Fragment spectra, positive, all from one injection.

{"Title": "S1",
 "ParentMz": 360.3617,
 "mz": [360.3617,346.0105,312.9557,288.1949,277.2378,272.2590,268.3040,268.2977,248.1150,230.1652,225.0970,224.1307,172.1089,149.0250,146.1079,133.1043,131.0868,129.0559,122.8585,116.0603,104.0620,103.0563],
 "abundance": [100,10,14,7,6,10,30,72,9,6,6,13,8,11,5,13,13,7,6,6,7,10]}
Ion formula probably C25H46N+. Eluted at 331 s. Collision energy 15.

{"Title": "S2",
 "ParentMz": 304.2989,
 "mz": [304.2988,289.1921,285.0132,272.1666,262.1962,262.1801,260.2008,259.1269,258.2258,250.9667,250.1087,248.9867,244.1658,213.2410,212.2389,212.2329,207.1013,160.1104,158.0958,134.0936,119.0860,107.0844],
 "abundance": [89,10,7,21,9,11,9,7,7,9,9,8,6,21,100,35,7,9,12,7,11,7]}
The ion is C21H38N+. Eluted at 295 s. Collision energy 15.

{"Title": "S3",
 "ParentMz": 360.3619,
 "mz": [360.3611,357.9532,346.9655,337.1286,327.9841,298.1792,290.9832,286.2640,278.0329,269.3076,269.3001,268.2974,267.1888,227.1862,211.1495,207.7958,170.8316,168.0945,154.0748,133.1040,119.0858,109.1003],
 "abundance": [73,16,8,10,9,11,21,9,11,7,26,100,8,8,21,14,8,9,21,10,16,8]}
Ion formula probably C25H46N+. Eluted at 297 s. Collision energy 15.

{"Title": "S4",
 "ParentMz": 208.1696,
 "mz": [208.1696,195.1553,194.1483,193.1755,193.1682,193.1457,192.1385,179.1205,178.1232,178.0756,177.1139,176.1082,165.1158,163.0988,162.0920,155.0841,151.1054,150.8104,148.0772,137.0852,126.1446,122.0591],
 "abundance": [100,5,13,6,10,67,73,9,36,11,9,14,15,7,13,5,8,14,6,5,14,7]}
Ion formula probably C13H22NO+. Eluted at 281 s. Collision energy 15.
Structure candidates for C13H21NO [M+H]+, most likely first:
- CC(C)(C)c1ccc(O)c(C(C)(C)C)n1 (in silico), p=0.13
- something else, p=0.87
Fragment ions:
- 122.0591 C7H8NO+ (C6H14 lost)
- 165.1158 C10H15NO+•
- 178.1232 C11H16NO+ (C2H6 lost)
- 192.1385 C12H18NO+ (CH4 lost)
- 193.1457 C12H19NO+•
- 208.1696 C13H22NO+ (precursor)

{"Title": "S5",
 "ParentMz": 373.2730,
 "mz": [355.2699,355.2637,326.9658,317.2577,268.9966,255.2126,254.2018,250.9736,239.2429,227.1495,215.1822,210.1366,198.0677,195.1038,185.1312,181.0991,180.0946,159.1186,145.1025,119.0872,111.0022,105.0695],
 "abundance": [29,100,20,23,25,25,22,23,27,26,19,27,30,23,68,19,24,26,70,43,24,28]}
The ion is C24H37O3+. Some main peaks are unassigned, so the spectrum may be mixed. Eluted at 338 s. Collision energy 15.

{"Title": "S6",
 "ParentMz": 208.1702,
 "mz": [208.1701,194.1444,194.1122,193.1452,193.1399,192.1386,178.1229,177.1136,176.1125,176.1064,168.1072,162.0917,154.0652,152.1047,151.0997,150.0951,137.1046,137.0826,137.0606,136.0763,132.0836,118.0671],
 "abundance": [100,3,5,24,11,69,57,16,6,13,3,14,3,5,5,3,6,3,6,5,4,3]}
Ion formula probably C13H22NO+. This scan alone may not settle the call. Eluted at 347 s. Collision energy 15.
Fragment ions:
- 136.0763 C8H10NO+ (C5H12 lost)
- 178.1229 C11H16NO+ (C2H6 lost)
- 192.1386 C12H18NO+ (CH4 lost)
- 193.1452 C12H19NO+•
- 208.1701 C13H22NO+ (precursor)

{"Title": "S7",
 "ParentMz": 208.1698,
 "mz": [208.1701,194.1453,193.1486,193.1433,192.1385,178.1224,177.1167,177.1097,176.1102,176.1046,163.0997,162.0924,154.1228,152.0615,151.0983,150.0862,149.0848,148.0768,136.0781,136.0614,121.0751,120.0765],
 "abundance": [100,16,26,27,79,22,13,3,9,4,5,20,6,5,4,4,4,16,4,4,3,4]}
Ion formula probably C13H22NO+. Eluted at 331 s. Collision energy 15.

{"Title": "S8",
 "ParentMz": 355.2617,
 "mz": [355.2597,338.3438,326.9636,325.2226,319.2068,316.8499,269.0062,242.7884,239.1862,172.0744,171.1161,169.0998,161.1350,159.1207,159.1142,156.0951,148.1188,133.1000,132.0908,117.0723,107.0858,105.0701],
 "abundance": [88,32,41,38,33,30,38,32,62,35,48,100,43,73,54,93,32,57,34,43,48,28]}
Small ions: 107.0858 C8H11+, 105.0701 C8H9+. Eluted at 367 s. Collision energy 15.

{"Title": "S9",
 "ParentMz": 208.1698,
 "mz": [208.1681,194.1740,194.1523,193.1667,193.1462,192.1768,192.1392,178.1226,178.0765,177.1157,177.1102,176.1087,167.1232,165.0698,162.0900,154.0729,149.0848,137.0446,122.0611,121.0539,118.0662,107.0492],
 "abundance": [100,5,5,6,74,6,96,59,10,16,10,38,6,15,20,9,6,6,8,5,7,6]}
Candidate ion formulas, none certain: C13H22NO+, score 0.69. If right, neutral C13H21NO, [M+H]+. If C13H22NO+: fragment formulas: 192.1392 C12H18NO+, 178.1226 C11H16NO+, 122.0611 C7H8NO+, 107.0492 C7H7O+. Eluted at 298 s. Collision energy 15.

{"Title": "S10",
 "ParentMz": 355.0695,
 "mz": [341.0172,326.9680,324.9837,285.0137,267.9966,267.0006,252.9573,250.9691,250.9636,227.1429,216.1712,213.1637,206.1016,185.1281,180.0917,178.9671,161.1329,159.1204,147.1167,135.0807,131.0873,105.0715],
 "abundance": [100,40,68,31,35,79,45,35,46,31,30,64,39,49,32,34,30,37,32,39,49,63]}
Small ions: 147.1167 C11H15+. The spectrum may be mixed. Eluted at 302 s. Collision energy 15.

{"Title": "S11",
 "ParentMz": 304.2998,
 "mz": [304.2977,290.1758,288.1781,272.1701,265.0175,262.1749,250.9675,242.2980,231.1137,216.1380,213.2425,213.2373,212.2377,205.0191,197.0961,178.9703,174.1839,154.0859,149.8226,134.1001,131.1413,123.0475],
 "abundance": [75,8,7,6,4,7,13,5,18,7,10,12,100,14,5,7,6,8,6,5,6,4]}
Tentatively Benzododecinium, CCCCCCCCCCCC[N+](C)(C)Cc1ccccc1 or a related isomer (C21H38N, [M]+). Class: Benzene and substituted derivatives. Eluted at 327 s. Collision energy 15.
Structure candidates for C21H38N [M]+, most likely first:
- Benzododecinium, CCCCCCCCCCCC[N+](C)(C)Cc1ccccc1, p=0.57
- something else, p=0.43
Fragment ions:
- 212.2377 C14H30N+ (C7H8 lost)
- 304.2977 C21H38N+ (precursor)

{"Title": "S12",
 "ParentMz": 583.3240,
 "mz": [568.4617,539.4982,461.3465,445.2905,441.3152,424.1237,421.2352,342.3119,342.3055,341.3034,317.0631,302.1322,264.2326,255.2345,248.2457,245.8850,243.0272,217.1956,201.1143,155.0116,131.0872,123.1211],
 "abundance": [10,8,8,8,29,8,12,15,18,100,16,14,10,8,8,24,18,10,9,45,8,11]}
Likely the lipid LPI 18:0 (C27H53O12P, [M+H-H2O]+). This scan alone may not settle the call. Eluted at 340 s. Collision energy 15.
Fragment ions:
- 155.0116 C3H8O5P+
- 217.1956 C16H25+
- 243.0272 C6H12O8P+
- 302.1322 C21H18O2+•
- 317.0631 C9H18O10P+
- 341.3034 C21H41O3+
- 421.2352 C20H38O7P+
- 441.3152 C25H46O4P+
- 445.2905 C20H46O8P+
- 461.3465 C25H49O7+

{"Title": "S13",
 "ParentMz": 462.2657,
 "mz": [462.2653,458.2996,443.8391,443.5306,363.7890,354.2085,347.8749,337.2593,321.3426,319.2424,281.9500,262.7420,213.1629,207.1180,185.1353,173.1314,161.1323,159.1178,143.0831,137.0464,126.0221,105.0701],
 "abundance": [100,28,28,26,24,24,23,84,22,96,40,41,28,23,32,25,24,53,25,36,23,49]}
Ion formula probably C26H40NO4S+. This scan alone may not settle the call. Eluted at 306 s. Collision energy 15.
Fragment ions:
- 105.0701 C8H9+
- 126.0221 C2H8NO3S+
- 137.0464 C7H7NO2+•
- 159.1178 C12H15+
- 161.1323 C12H17+
- 185.1353 C11H21S+
- 207.1180 C16H15+
- 213.1629 C16H21+
- 319.2424 C24H31+
- 337.2593 C20H35NO3+•
- 462.2653 C26H40NO4S+ (precursor)

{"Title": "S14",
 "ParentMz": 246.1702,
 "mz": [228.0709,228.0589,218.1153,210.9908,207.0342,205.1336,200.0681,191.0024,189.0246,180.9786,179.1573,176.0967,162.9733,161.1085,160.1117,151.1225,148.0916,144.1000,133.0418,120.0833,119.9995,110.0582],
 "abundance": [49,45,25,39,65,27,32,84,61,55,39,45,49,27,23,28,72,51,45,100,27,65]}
Ion formula probably C12H24NO4+. This scan alone may not settle the call. Some main peaks are unassigned, so the spectrum may be mixed. Eluted at 336 s. Collision energy 15.

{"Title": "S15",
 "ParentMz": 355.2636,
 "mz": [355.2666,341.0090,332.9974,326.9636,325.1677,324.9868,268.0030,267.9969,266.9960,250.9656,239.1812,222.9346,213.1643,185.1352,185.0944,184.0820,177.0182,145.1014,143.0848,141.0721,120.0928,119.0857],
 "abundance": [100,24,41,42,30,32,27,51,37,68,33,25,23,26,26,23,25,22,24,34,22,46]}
Ion formula probably C24H35O2+. This scan alone may not settle the call. Some main peaks are unassigned, so the spectrum may be mixed. Eluted at 334 s. Collision energy 15.

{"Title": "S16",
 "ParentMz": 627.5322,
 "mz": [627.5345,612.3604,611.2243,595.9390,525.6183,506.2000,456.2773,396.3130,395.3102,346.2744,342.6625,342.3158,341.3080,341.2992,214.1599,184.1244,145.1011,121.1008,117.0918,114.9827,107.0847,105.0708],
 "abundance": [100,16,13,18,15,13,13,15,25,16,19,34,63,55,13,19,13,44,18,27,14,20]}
Ion formula probably C41H71O4+. This scan alone may not settle the call. Eluted at 267 s. Collision energy 15.

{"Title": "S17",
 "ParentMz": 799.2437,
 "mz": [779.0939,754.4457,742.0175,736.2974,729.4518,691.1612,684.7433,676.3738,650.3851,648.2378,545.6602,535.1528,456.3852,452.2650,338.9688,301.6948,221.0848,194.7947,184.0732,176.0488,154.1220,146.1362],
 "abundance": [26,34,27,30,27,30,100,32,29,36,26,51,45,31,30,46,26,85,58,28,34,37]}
Not annotated. Eluted at 372 s. Collision energy 15.

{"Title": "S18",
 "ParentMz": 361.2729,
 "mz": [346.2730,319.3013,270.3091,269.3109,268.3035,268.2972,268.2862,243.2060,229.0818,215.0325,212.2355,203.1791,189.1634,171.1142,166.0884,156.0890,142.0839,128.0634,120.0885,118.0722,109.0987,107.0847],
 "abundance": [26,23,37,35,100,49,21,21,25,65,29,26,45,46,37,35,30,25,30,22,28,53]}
Ion formula probably C23H37O3+. Some main peaks are unassigned, so the spectrum may be mixed. Eluted at 364 s. Collision energy 15.

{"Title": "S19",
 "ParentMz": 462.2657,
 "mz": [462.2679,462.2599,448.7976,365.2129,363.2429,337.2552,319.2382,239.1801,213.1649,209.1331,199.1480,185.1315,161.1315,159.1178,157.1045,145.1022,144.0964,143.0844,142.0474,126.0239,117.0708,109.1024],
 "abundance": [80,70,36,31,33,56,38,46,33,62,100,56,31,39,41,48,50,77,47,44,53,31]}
Ion formula probably C26H40NO4S+. Eluted at 289 s. Collision energy 15.
Fragment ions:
- 109.1024 C8H13+
- 117.0708 C9H9+
- 145.1022 C11H13+
- 157.1045 C9H17S+
- 159.1178 C12H15+
- 185.1315 C14H17+
- 199.1480 C15H19+
- 209.1331 C16H17+
- 213.1649 C16H21+
- 239.1801 C18H23+
- 462.2679 C26H40NO4S+ (precursor)

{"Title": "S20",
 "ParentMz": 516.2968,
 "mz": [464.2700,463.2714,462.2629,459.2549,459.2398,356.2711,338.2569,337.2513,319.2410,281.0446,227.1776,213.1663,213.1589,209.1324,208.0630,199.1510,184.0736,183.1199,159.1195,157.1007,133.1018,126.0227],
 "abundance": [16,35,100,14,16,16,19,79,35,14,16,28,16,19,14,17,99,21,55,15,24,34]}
Small ions: 133.1018 C10H13+. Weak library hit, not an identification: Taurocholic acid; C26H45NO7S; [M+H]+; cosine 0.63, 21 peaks. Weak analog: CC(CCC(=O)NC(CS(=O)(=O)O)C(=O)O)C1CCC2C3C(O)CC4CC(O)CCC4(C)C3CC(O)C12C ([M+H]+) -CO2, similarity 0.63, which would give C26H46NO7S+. Eluted at 269 s. Collision energy 15.

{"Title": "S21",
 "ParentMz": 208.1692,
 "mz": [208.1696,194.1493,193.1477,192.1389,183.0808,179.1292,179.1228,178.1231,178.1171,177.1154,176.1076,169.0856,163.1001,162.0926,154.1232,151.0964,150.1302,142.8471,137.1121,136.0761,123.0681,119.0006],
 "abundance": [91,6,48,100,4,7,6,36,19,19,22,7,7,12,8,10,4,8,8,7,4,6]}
Ion formula probably C13H22NO+. Eluted at 390 s. Collision energy 15.
Structure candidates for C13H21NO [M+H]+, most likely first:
- CC(C)(C)c1ccc(O)c(C(C)(C)C)n1 (in silico), p=0.13
- something else, p=0.87
Fragment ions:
- 136.0761 C8H10NO+ (C5H12 lost)
- 154.1232 C9H16NO+ (C4H6 lost)
- 178.1231 C11H16NO+ (C2H6 lost)
- 192.1389 C12H18NO+ (CH4 lost)
- 193.1477 C12H19NO+•
- 208.1696 C13H22NO+ (precursor)

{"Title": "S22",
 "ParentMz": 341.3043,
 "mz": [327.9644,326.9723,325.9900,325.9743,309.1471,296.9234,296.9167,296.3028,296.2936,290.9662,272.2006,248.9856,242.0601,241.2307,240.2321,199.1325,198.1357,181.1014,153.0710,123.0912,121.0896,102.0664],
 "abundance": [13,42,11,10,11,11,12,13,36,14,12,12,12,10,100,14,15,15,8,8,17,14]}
Ion formula probably C21H41O3+. Possibly formed in the source. Some main peaks are unassigned, so the spectrum may be mixed. The spectrum may be mixed. Eluted at 335 s. Collision energy 15.

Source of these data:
Acquired on: Waters SYNAPT G2-S
